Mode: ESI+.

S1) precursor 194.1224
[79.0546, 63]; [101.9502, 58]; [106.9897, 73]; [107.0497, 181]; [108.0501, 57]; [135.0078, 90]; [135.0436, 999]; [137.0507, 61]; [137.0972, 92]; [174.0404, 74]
No confident match or formula. Retention 4.8 min.

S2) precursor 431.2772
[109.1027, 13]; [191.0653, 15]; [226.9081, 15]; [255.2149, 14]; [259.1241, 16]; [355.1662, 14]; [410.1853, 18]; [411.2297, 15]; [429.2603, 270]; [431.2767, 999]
The ion is C24H40NaO5+. Retention 4.8 min.

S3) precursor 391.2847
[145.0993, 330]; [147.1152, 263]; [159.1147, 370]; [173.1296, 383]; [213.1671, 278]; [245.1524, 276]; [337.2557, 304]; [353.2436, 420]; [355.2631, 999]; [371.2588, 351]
The ion is C24H39O4+. Retention 4.8 min.

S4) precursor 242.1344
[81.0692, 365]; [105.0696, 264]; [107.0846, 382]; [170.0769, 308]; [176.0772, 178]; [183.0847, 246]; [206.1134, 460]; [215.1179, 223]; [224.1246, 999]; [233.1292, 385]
Mass differences fit 2 H2O to 206.1134. Retention 4.9 min.

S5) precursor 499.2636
[355.2663, 95]; [427.1951, 79]; [431.2734, 85]; [435.2440, 100]; [436.2543, 78]; [438.2532, 58]; [453.2599, 999] C26H38NaO5+ (CH2O2 lost); [454.2613, 494]; [455.2730, 68] C26H40NaO5+ (CO2 lost); [471.2576, 106]
Ion formula probably C27H40NaO7+. A better scan would help confirm this. Retention 4.9 min.

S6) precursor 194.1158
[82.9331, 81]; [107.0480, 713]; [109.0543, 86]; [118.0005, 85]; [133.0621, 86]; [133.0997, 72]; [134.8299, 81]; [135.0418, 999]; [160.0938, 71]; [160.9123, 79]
The ion is C11H16NO2+. A better scan would help confirm this. Much of the strong signal is not assigned to this ion. Retention 5.0 min.

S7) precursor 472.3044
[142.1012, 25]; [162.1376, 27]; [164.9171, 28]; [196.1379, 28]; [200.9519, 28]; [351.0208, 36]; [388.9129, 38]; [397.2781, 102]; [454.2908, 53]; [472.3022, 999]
The ion is C26H43NNaO5+. A better scan would help confirm this. Retention 5.1 min.

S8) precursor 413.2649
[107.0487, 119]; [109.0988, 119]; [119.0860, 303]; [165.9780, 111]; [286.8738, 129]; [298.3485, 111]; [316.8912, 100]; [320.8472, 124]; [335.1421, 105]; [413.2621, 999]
Ion formula probably C24H38NaO4+. A better scan would help confirm this. Retention 5.5 min.

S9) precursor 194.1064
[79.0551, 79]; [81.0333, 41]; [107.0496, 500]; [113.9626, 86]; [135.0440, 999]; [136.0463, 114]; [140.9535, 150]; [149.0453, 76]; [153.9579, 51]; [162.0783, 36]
Not annotated. Retention 5.6 min.

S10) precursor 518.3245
[104.1035, 91]; [124.9964, 80]; [135.0004, 103]; [169.0983, 86] C6H18O3P+; [184.0732, 999] C5H15NO4P+; [185.0829, 98]; [199.9759, 80]; [220.8930, 79]; [429.2359, 110] C22H38O6P+ (C4H11NO lost); [436.2426, 86] C20H39NO7P+ (C6H10 lost)
Probably LPC 18:3, C26H48NO7P, as [M+H]+. Retention 5.7 min.

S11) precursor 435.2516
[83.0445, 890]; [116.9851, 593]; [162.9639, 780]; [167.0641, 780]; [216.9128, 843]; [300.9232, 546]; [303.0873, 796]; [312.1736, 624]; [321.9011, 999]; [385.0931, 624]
Ion formula probably C21H40O7P+. Another ion of the same compound would help confirm this. Much of the strong signal is not assigned to this ion. Retention 5.7 min.

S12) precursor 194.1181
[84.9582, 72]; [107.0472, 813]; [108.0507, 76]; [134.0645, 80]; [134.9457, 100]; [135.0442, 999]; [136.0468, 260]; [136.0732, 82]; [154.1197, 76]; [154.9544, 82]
Ion formula probably C11H16NO2+. A better scan would help confirm this. Much of the strong signal is not assigned to this ion. Retention 5.8 min.

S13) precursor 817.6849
[104.1046, 89]; [125.0019, 106]; [136.9168, 114]; [184.0732, 999] C5H15NO4P+; [216.9233, 112]; [294.9339, 83]; [334.8642, 97]; [340.9697, 85]; [465.2381, 93]; [495.0227, 87]
A weak lead: PC O-38:2, C46H90NO7P, [M+NH4]+. A better scan would help confirm this. Retention 5.9 min.

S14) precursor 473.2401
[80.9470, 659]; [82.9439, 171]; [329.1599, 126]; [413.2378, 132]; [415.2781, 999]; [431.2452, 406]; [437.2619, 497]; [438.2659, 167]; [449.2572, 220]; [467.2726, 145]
Mass differences fit HCl to 437.2619. Retention 6.0 min.

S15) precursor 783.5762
[195.1386, 34]; [215.1788, 27]; [247.1691, 32]; [321.2568, 35]; [339.2676, 104] C24H35O+; [340.2743, 29]; [357.2787, 999] C24H37O2+; [358.2824, 224]; [359.2881, 25]; [375.2887, 25]
[M+H]+ of C48H78O8; a weak lead is CC(CCC(=O)O)C1CCC2C3C(O)CC4CC(OC(=O)CCC(C)C5CCC6C7C(O)CC8CC(O)CCC8(C)C7CC(O)C56C)CCC4(C)C3CCC12C or something close to it. Retention 6.0 min.
Ranked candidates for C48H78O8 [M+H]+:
  38% CC(CCC(=O)O)C1CCC2C3C(O)CC4CC(OC(=O)CCC(C)C5CCC6C7C(O)CC8CC(O)CCC8(C)C7CC(O)C56C)CCC4(C)C3CCC12C
  10% CC(CCC(=O)OC1CCC2(C)C(C1)CC(O)C1C2CC(O)C2(C)C(C(C)CCC(=O)O)CCC12)C1CCC2C3CCC4CC(O)CCC4(C)C3CC(O)C12C
  7% CC(CCC(=O)OC1CCC2(C)C(C1)CC(O)C1C2CC(O)C2(C)C(C(C)CCC(=O)O)CCC12)C1CCC2C3C(O)CC4CC(O)CCC4(C)C3CCC12C
  45% none of these

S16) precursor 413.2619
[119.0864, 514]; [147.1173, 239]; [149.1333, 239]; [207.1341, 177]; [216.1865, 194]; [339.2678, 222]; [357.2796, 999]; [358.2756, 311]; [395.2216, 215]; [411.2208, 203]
By mass alone: 149.1333 C11H17+, 147.1173 C11H15+, 119.0864 C9H11+. Retention 6.0 min.

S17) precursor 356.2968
[95.0847, 999] C7H11+; [107.0855, 686] C8H11+; [109.1011, 701] C8H13+; [119.0854, 572] C9H11+; [133.1014, 602] C10H13+; [135.1156, 739] C10H15+; [147.1158, 648] C11H15+; [149.1315, 610] C11H17+; [161.1311, 621] C12H17+; [215.1789, 742] C16H23+
Ion formula probably C24H38NO+. A better scan would help confirm this. Retention 6.0 min.

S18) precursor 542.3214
[86.0953, 119] C5H12N+; [104.1073, 736] C5H14NO+; [105.1083, 207]; [146.9798, 216]; [200.9512, 231]; [437.2615, 151]; [483.2465, 999] C23H41NaO7P+ (C3H9N lost); [484.2510, 304]; [485.2509, 140]; [517.2468, 127]
A weak lead: LPC 18:2, C26H50NO7P, [M+Na]+. Retention 6.1 min.

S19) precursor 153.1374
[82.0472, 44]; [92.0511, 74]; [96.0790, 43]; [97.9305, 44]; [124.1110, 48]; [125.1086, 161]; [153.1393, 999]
The ion is C9H17N2+. A better scan would help confirm this. Retention 6.1 min.

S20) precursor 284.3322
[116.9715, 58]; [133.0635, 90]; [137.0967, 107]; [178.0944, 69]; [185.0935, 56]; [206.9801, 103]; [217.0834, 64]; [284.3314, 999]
Ion formula probably C19H42N+. A better scan would help confirm this. Retention 6.2 min.

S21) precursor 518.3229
[86.0945, 191]; [104.1067, 519] C5H14NO+; [128.9522, 209]; [146.9812, 331] C2H5NaO4P+; [313.2776, 238]; [314.2757, 108]; [459.2490, 999] C21H41NaO7P+ (C3H9N lost); [460.2502, 461]; [461.2526, 130]; [518.3229, 135] C24H50NNaO7P+ precursor
Probably LPC 16:0, C24H50NO7P, as [M+Na]+. A better scan would help confirm this. Retention 6.2 min.

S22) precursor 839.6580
[184.0735, 999]; [226.9537, 770]; [362.9198, 341]; [656.6013, 392]; [657.5974, 275]; [778.6061, 348] C44H86NNaO6P+ (C2H7NO lost); [780.5827, 607] C43H84NNaO7P+ (C3H9N lost); [782.6066, 301] C43H86NNaO7P+ (C3H7N lost); [837.6763, 250]; [839.6484, 397]
Ion formula probably C46H93N2NaO7P+. A better scan would help confirm this. Retention 6.4 min.

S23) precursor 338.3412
[81.0699, 512] C6H9+; [83.0850, 999] C6H11+; [95.0857, 550] C7H11+; [97.1011, 627] C7H13+; [100.0744, 462] C5H10NO+; [111.0799, 328] C7H11O+; [114.0903, 425] C6H12NO+; [121.1002, 466] C9H13+; [135.1154, 397] C10H15+; [338.3412, 313] C22H44NO+ precursor
Ion C22H44NO+, likely [M+H]+ of C22H43NO; structure open. Likely class: Fatty Acyls. Retention 6.4 min.

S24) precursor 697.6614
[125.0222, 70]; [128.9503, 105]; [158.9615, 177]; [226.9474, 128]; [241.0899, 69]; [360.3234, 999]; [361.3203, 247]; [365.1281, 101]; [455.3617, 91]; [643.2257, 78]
The ion is C44H86N2NaO2+. A better scan would help confirm this. Retention 6.5 min.

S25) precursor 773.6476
[158.9618, 139]; [174.9525, 124]; [184.0727, 999] C5H15NO4P+; [226.9524, 277]; [282.2903, 69]; [294.9370, 126]; [430.9071, 77]; [437.1863, 88]; [438.1945, 70]; [771.4558, 88]
Probably SM 39:1;O2, C44H89N2O6P, as [M+H]+. A better scan would help confirm this. Retention 6.5 min.

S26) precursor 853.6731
[184.0740, 199]; [378.9130, 229]; [670.6111, 814]; [671.6193, 293]; [672.6134, 141]; [792.5900, 166]; [794.5983, 999] C44H86NNaO7P+ (C3H9N lost); [795.6044, 694]; [796.6061, 204]; [853.6810, 560] C47H95N2NaO7P+ precursor
Probably SM 42:1;O3, C47H95N2O7P, as [M+Na]+. Retention 6.6 min.

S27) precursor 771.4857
[184.0727, 999] C5H15NO4P+; [185.0755, 91]; [226.9505, 421]; [362.8267, 62]; [362.9151, 75]; [363.8473, 78]; [615.6276, 63]; [662.9812, 73]; [710.4897, 71]; [771.4893, 514] C40H72N2O10P+ precursor
A weak lead: PS 34:5, C40H68NO10P, [M+NH4]+. A better scan would help confirm this. Retention 6.6 min.

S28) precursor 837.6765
[86.0969, 204] C5H12N+; [184.0731, 999]; [226.9536, 152]; [654.6141, 192]; [656.5928, 306] C41H79NNaO3+; [657.6029, 161]; [778.6063, 146] C44H86NNaO6P+ (C3H9N lost); [779.6105, 143]; [780.5876, 422]; [781.5962, 172]
Ion formula probably C47H95N2NaO6P+. A better scan would help confirm this. Retention 6.6 min.

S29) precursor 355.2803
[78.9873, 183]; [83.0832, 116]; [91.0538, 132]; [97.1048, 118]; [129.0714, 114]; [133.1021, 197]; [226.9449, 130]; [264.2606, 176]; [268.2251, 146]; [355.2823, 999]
By mass alone: 91.0538 C7H7+. Commonly read as 91.0538 (benzyl or tropylium), though other structures fit. Retention 6.7 min.

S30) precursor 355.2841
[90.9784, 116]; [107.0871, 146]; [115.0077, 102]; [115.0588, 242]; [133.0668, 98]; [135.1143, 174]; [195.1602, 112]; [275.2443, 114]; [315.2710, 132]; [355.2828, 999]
Ion formula probably C21H39O4+. Much of the strong signal is not assigned to this ion. Retention 6.7 min.

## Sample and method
Organism: Cutibacterium acnes
MS platform: maXis
Preparation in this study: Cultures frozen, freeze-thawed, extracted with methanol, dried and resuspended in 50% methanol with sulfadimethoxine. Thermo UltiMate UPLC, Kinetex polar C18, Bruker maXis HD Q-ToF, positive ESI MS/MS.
Strain: Propionibacterium acnes HL027PA2
Extract: methanol
Medium: fecal culture medium with bile salts
Material: bacterial culture
Method: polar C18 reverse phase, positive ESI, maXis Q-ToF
Time: 72 h anaerobic incubation
Project: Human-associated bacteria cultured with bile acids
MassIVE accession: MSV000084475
